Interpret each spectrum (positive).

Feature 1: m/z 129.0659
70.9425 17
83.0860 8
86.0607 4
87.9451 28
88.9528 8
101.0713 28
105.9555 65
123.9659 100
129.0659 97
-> Ion formula C5H9N2O2+; adduct and structure open. Much of the strong signal is not assigned to this ion. Retention 0.6 min.

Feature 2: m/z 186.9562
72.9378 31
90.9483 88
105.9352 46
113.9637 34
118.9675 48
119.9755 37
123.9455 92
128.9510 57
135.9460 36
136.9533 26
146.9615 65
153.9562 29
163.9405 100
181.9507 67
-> Reads as inorganic or metal-containing ion. Retention 0.6 min.

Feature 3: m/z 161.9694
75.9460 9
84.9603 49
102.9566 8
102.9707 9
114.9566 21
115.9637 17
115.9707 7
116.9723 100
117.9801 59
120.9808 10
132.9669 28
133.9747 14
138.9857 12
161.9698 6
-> Reads as inorganic or metal-containing ion. Retention 0.6 min.

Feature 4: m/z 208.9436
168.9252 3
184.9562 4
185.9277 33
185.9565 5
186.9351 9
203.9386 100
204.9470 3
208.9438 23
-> Reads as inorganic or metal-containing ion. Retention 0.6 min.

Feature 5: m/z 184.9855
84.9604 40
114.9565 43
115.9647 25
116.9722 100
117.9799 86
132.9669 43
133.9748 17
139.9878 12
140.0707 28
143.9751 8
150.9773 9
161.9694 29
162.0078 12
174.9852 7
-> Reads as inorganic or metal-containing ion. Retention 0.6 min.

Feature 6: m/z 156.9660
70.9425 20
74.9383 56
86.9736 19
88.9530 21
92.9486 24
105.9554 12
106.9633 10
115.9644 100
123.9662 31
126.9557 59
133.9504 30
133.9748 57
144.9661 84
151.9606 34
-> Reads as inorganic or metal-containing ion. Retention 0.7 min.

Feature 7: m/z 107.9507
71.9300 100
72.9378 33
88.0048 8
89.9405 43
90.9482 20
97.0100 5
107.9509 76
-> Reads as inorganic or metal-containing ion. Retention 0.7 min.

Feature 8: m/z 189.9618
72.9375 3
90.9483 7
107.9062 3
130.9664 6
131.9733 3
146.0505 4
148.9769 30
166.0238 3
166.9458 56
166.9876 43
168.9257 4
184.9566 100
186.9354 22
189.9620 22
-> Reads as inorganic or metal-containing ion. Retention 0.7 min.

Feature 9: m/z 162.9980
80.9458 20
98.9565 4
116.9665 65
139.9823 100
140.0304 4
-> Reads as inorganic or metal-containing ion. Retention 0.7 min.

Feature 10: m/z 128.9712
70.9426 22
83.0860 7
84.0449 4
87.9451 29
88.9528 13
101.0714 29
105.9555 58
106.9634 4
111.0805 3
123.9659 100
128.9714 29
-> Not annotated. Retention 0.7 min.

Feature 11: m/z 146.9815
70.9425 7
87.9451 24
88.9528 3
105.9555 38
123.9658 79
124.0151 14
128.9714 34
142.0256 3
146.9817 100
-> Reads as inorganic or metal-containing ion. Retention 0.7 min.

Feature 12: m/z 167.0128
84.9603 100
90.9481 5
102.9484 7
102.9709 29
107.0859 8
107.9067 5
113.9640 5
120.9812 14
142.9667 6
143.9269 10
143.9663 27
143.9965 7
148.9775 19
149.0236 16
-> Reads as inorganic or metal-containing ion. Retention 0.7 min.

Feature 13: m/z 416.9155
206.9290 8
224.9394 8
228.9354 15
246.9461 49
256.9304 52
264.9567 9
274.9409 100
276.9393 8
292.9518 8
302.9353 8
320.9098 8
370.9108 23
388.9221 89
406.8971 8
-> Reads as inorganic or metal-containing ion. Retention 0.8 min.

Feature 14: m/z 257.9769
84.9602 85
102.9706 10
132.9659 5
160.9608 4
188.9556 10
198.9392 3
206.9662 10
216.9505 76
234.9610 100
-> Reads as inorganic or metal-containing ion. Retention 0.9 min.

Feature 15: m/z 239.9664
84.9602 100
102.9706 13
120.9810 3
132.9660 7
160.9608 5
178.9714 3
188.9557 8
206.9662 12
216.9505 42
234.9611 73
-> Reads as inorganic or metal-containing ion. Retention 0.9 min.

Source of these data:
Organism listed for the study: Streptomyces
Instrument: Q Exactive
Data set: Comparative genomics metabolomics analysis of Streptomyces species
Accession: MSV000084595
